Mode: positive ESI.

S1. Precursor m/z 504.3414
104.1068  27 C5H14NO+,
445.2690  100 C21H43NaO6P+,
504.3438  29 C24H52NNaO6P+ (precursor)
Call: Tentatively the lipid LPC O-16:0 (C24H52NO6P, [M+Na]+). Eluted at 490 s.

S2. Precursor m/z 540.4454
133.0859  100,
177.1121  29,
221.1383  4,
239.1490  6 C10H23O6+,
283.1751  7 C12H27O7+,
327.2011  31 C14H31O8+
Call: [M+NH4]+ of C28H58O8; a weak lead is CCCCCCCCCCCCCCOCCOCCOCCOCCOCCOCCOCCO or something close to it. Eluted at 496 s.
Structure candidates for C28H58O8 [M+NH4]+, most likely first: CCCCCCCCCCCCCCOCCOCCOCCOCCOCCOCCOCCO, p=0.51 | CCCCCCCCCCCCC(C)OCCOCCOCCOCCOCCOCCOCCO (in silico), p=0.03 | other, p=0.46

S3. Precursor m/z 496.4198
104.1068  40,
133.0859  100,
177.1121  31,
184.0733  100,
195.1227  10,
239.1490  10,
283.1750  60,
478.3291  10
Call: Low-mass fragments fit 133.0859 C6H13O3+, 104.1068 C5H14NO+. Often a marker: 133.0859 (polyethylene glycol unit), 104.1068 (choline); isomers are possible. Formula: undetermined. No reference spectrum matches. Eluted at 503 s.

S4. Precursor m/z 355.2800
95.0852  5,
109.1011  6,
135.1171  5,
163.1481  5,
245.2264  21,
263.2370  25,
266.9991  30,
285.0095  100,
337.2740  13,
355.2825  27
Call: Likely siloxane background ion. Eluted at 511 s.

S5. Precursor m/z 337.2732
95.0853  11 C7H11+,
97.1010  4 C7H13+,
109.1011  10 C8H13+,
123.1168  7 C9H15+,
135.1169  4 C10H15+,
149.1324  4 C11H17+,
163.1482  4 C12H19+,
245.2264  6 C18H29+,
263.2370  20 C18H31O+,
337.2737  100 C21H37O3+ (precursor)
Call: Tentatively the lipid MG 18:2 (C21H38O4, [M+H-H2O]+). Eluted at 512 s.

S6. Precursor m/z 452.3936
133.0859  100,
151.0965  10 C6H15O4+,
177.1119  15,
195.1229  11 C8H19O5+,
239.1490  84 C10H23O6+,
280.3001  7
Call: [M+NH4]+ of C24H50O6; a weak lead is CCCCCCCCCCCCCCOCCOCCOCCOCCOCCO or something close to it. Class: Organooxygen compounds. Eluted at 522 s.
Structure candidates for C24H50O6 [M+NH4]+, most likely first: CCCCCCCCCCCCCCOCCOCCOCCOCCOCCO, p=0.56 | other, p=0.44

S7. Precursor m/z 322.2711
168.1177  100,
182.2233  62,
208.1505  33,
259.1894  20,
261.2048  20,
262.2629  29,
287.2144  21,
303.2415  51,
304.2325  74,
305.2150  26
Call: Ion formula C18H37NNaO2+; adduct and structure open. Another ion of the same compound would help confirm this. Some main peaks are unassigned, so the spectrum may be mixed. Eluted at 527 s.

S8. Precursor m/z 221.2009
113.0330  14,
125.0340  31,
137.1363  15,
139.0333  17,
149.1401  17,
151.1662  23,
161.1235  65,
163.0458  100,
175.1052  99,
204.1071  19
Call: Formula: undetermined. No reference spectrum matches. Eluted at 528 s.

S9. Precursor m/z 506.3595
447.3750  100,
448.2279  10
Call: Best ion formula, uncertain: C26H53NO6P+. Another ion of the same compound would help confirm this. Eluted at 536 s.

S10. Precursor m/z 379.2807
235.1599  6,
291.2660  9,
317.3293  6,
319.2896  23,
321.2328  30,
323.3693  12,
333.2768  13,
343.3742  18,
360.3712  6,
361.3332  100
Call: Ion formula C21H40NaO4+; adduct and structure open. Another ion of the same compound would help confirm this. Some main peaks are unassigned, so the spectrum may be mixed. Eluted at 583 s.

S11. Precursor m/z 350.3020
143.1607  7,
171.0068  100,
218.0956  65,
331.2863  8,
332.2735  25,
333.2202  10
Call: Ion formula C20H41NNaO2+; adduct and structure open. Another ion of the same compound would help confirm this. Eluted at 645 s.

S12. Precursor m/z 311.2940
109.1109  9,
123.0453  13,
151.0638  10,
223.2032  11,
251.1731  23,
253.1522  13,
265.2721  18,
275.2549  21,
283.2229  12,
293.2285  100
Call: Best ion formula, uncertain: C20H39O2+. A better scan would help confirm this. Some main peaks are unassigned, so the spectrum may be mixed. Eluted at 658 s.

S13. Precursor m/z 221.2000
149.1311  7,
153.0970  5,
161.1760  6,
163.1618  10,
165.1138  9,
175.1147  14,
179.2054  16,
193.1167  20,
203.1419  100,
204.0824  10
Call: Formula: undetermined. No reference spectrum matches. Eluted at 663 s.

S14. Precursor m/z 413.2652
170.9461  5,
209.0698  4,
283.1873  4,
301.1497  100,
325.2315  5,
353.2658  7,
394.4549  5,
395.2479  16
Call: Best ion formula, uncertain: C24H38NaO4+. A better scan would help confirm this. Some main peaks are unassigned, so the spectrum may be mixed. Eluted at 705 s.

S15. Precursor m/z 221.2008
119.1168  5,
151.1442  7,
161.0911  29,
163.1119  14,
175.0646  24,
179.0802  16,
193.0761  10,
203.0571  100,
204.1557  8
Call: Best ion formula, uncertain: C14H25N2+. A better scan would help confirm this. Some main peaks are unassigned, so the spectrum may be mixed. Eluted at 713 s.

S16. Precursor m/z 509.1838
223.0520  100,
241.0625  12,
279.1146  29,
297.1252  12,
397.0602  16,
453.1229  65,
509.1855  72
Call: Likely metal adduct ion. Eluted at 718 s.

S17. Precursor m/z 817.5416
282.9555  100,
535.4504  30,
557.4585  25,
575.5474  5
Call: Best ion formula, uncertain: C48H73N4O7+. Another ion of the same compound would help confirm this. Some main peaks are unassigned, so the spectrum may be mixed. Eluted at 809 s.

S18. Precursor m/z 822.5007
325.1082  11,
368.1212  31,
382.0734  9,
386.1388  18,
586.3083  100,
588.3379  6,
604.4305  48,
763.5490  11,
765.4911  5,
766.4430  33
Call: Best ion formula, uncertain: C48H69N3NaO7+. A better scan would help confirm this. Eluted at 810 s.

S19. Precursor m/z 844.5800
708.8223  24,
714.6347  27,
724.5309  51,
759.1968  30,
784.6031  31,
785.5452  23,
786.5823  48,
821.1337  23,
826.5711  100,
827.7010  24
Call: Mass differences fit H2O to 826.5711. Formula: undetermined. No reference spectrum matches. Eluted at 849 s.

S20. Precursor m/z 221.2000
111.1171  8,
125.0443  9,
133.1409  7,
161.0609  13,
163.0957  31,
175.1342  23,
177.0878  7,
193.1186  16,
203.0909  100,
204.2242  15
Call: Low-mass fragments fit 111.1171 C8H15+. Formula: undetermined. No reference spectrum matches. Eluted at 862 s.

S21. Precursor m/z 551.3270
383.1404  29 C22H24O4P+,
439.2027  100 C26H32O4P+,
495.2653  16 C30H40O4P+
Call: [M+H]+ of C34H47O4P; best candidate, uncertain: bis(2,4-ditert-butylphenyl) phenyl phosphate, CC(C)(C)c1ccc(OP(=O)(Oc2ccccc2)Oc2ccc(C(C)(C)C)cc2C(C)(C)C)c(C(C)(C)C)c1. Eluted at 895 s.
Structure candidates for C34H47O4P [M+H]+, most likely first: bis(2,4-ditert-butylphenyl) phenyl phosphate, CC(C)(C)c1ccc(OP(=O)(Oc2ccccc2)Oc2ccc(C(C)(C)C)cc2C(C)(C)C)c(C(C)(C)C)c1, p=0.55 | other, p=0.45

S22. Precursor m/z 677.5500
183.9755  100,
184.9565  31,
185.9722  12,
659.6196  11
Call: Likely inorganic or metal-containing ion. Eluted at 939 s.

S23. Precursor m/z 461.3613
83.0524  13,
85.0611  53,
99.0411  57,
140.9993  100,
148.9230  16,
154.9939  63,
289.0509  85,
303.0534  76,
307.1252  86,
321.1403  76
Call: Ion formula C29H49O4+; adduct and structure open. A better scan would help confirm this. Some main peaks are unassigned, so the spectrum may be mixed. Eluted at 944 s.

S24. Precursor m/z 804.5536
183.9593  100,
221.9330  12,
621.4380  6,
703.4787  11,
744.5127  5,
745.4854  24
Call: Best ion formula, uncertain: C46H79NO8P+. A better scan would help confirm this. Some main peaks are unassigned, so the spectrum may be mixed. Eluted at 985 s.

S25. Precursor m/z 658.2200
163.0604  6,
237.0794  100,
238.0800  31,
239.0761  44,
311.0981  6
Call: Low-mass fragments fit 163.0604 C6H11O5+. Formula candidates: C24H41N3O16P+ (96% of fragment height). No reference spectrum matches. Eluted at 987 s.

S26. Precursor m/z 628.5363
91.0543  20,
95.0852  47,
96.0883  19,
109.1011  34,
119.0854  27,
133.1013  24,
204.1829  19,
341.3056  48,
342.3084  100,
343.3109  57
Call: Low-mass fragments fit 133.1013 C10H13+, 119.0854 C9H11+, 109.1011 C8H13+, 95.0852 C7H11+, 91.0543 C7H7+. Often a marker: 91.0543 (benzyl or tropylium); isomers are possible. Formula: undetermined. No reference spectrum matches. Eluted at 1011 s.

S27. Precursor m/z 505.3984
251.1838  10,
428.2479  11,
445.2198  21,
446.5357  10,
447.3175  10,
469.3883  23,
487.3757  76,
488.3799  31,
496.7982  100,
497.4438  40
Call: Best ion formula, uncertain: C30H53N2O4+. A better scan would help confirm this. Some main peaks are unassigned, so the spectrum may be mixed. Eluted at 1030 s.

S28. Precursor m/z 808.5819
184.0288  100 C8H9O3P+•,
748.5316  20,
749.5366  13 C43H76NO7P+•
Call: Tentatively the lipid PC 38:5 (C46H82NO8P, [M+H]+). Eluted at 1160 s.

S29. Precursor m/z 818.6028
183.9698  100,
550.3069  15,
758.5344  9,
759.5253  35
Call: Best ion formula, uncertain: C46H86NNaO7P+. Another ion of the same compound would help confirm this. Eluted at 1250 s.

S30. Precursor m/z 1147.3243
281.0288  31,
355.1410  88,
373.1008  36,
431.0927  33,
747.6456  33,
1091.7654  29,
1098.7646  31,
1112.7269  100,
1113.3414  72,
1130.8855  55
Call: Best ion formula, uncertain: C54H60NaO26+. Some main peaks are unassigned, so the spectrum may be mixed. Eluted at 1278 s.

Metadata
Mass spectrometer: LTQ Velos ETD
Method: LC-MS/MS lipidomics, positive mode
Run type: pooled QC
Data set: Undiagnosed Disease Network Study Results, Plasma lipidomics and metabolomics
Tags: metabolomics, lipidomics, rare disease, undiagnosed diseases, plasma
